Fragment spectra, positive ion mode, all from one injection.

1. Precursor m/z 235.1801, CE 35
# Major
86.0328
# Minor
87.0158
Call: Ion formula probably C14H23N2O+. Much of the strong signal is not assigned to this ion. tR 47.6 min.

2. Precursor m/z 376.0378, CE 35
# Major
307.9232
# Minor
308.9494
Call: Composition C15H17Cl3N3O2+; not identified further. This scan alone may not settle the call. Much of the strong signal is not assigned to this ion. tR 47.6 min.

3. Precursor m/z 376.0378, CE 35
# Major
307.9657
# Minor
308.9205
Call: [M+H]+ of C15H16Cl3N3O2, probably Prochloraz, CCCN(CCOc1c(Cl)cc(Cl)cc1Cl)C(=O)n1ccnc1. This scan alone may not settle the call. (p = 0.81). tR 47.6 min.
Chance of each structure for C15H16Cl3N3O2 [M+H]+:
Prochloraz, CCCN(CCOc1c(Cl)cc(Cl)cc1Cl)C(=O)n1ccnc1, p=0.81
not listed, p=0.19

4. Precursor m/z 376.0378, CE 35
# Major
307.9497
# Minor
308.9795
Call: Ion formula probably C15H17Cl3N3O2+. This scan alone may not settle the call. Much of the strong signal is not assigned to this ion. tR 47.7 min.

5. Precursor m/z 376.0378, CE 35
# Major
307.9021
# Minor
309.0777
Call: Ion formula probably C15H17Cl3N3O2+. Much of the strong signal is not assigned to this ion. tR 47.7 min.

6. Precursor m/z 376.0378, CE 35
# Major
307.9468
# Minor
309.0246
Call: Ion formula probably C15H17Cl3N3O2+. This scan alone may not settle the call. Much of the strong signal is not assigned to this ion. tR 47.7 min.

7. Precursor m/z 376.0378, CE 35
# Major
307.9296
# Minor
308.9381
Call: Composition C15H17Cl3N3O2+; not identified further. This scan alone may not settle the call. Much of the strong signal is not assigned to this ion. tR 47.7 min.

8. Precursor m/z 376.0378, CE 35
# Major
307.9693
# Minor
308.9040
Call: Tentatively Prochloraz, CCCN(CCOc1c(Cl)cc(Cl)cc1Cl)C(=O)n1ccnc1 (C15H16Cl3N3O2, [M+H]+). This scan alone may not settle the call. (p = 0.69). tR 47.8 min.
Chance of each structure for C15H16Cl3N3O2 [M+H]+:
Prochloraz, CCCN(CCOc1c(Cl)cc(Cl)cc1Cl)C(=O)n1ccnc1, p=0.69
not listed, p=0.31

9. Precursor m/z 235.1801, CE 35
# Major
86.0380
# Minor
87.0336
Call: Ion formula probably C14H23N2O+. Much of the strong signal is not assigned to this ion. tR 47.8 min.

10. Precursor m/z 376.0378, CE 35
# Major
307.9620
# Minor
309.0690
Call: Ion formula probably C15H17Cl3N3O2+. This scan alone may not settle the call. Much of the strong signal is not assigned to this ion. tR 47.8 min.

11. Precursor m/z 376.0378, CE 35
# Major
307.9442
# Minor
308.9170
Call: Ion formula probably C15H17Cl3N3O2+. This scan alone may not settle the call. Much of the strong signal is not assigned to this ion. tR 47.8 min.

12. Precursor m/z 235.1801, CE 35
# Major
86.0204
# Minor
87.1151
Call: Ion formula probably C14H23N2O+. Much of the strong signal is not assigned to this ion. tR 47.8 min.

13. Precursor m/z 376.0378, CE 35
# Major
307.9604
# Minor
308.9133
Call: Ion formula probably C15H17Cl3N3O2+. This scan alone may not settle the call. Much of the strong signal is not assigned to this ion. tR 47.8 min.

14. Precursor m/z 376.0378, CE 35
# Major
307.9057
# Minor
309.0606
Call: Composition C15H17Cl3N3O2+; not identified further. This scan alone may not settle the call. Much of the strong signal is not assigned to this ion. tR 47.9 min.

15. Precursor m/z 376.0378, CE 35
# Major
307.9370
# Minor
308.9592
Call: Composition C15H17Cl3N3O2+; not identified further. This scan alone may not settle the call. Much of the strong signal is not assigned to this ion. tR 47.9 min.

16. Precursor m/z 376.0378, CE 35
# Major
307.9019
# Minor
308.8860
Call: Composition C15H17Cl3N3O2+; not identified further. This scan alone may not settle the call. Much of the strong signal is not assigned to this ion. tR 47.9 min.

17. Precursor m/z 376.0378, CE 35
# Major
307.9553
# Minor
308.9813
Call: Ion formula probably C15H17Cl3N3O2+. This scan alone may not settle the call. Much of the strong signal is not assigned to this ion. tR 47.9 min.

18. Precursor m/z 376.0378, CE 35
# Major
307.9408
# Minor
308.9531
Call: Ion formula probably C15H17Cl3N3O2+. This scan alone may not settle the call. Much of the strong signal is not assigned to this ion. tR 48.0 min.

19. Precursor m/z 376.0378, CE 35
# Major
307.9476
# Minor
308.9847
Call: Ion formula probably C15H17Cl3N3O2+. This scan alone may not settle the call. Much of the strong signal is not assigned to this ion. tR 48.0 min.

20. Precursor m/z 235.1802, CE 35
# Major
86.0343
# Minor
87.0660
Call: Ion formula probably C14H23N2O+. Much of the strong signal is not assigned to this ion. tR 48.0 min.

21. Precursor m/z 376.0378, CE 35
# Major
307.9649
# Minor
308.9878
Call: Tentatively Prochloraz, CCCN(CCOc1c(Cl)cc(Cl)cc1Cl)C(=O)n1ccnc1 (C15H16Cl3N3O2, [M+H]+). This scan alone may not settle the call. (p = 0.69). tR 48.0 min.
Chance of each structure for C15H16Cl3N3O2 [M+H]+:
Prochloraz, CCCN(CCOc1c(Cl)cc(Cl)cc1Cl)C(=O)n1ccnc1, p=0.69
not listed, p=0.31

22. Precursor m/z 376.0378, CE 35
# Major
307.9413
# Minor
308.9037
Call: Ion formula probably C15H17Cl3N3O2+. This scan alone may not settle the call. Much of the strong signal is not assigned to this ion. tR 48.0 min.

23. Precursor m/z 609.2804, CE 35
# Major
195.0692 365.1839 368.1616 397.2369 398.2126 [C27H28NO2+] 436.2397 448.2208 449.2343 [C28H33O5+] 577.2017
# Minor
174.1424 224.1325 236.1525 366.2802 [C25H36NO+] 395.2501 434.2213 437.2433 578.2775 592.3044
Call: Ion formula probably C33H41N2O9+. (p = 0.52). tR 48.0 min.
Chance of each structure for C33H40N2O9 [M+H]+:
Methoserpidine, COC(=O)C1C2CC3c4[nH]c5ccc(OC)cc5c4CCN3CC2CC(OC(=O)c2cc(OC)c(OC)c(OC)c2)C1OC, p=0.23
Reserpine, COC(=O)C1C2CC3c4[nH]c5cc(OC)ccc5c4CCN3CC2CC(OC(=O)c2cc(OC)c(OC)c(OC)c2)C1OC, p=0.05
not listed, p=0.72

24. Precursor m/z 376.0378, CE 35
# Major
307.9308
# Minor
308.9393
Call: Ion formula probably C15H17Cl3N3O2+. This scan alone may not settle the call. Much of the strong signal is not assigned to this ion. tR 48.1 min.

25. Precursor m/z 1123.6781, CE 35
# Major
1065.6042 [C56H82N8NaO11+ loss of C4H10] 1066.6056 1105.5524 1106.6033
# Minor
863.3992 994.5171 995.5530 1037.6111 1038.5540 1067.6359 1095.5874 1107.7864
Call: Tentatively Aureobasidin A, CCC(C)C1NC(=O)C2CCCN2C(=O)C(Cc2ccccc2)N(C)C(=O)C(Cc2ccccc2)NC(=O)C(C(C)C)N(C)C(=O)C(C(C)CC)OC(=O)C(C(C)(C)O)N(C)C(=O)C(CC(C)C)NC(=O)C(C(C)C)N(C)C1=O or a related isomer (C60H92N8O11, [M+Na]+). This scan alone may not settle the call. (p = 0.68). tR 48.1 min.
Chance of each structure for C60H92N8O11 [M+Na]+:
Aureobasidin A, CCC(C)C1NC(=O)C2CCCN2C(=O)C(Cc2ccccc2)N(C)C(=O)C(Cc2ccccc2)NC(=O)C(C(C)C)N(C)C(=O)C(C(C)CC)OC(=O)C(C(C)(C)O)N(C)C(=O)C(CC(C)C)NC(=O)C(C(C)C)N(C)C1=O, p=0.68
not listed, p=0.32

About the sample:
Study organism: Cucurbita maxima
Mass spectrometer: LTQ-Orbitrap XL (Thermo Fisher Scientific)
This injection: organism: Cucurbita maxima; treatment: boiled; isolate: KDRI2022_SE67_CM0001; tissue: fruit
Project: LC-MS analysis of boiled squash
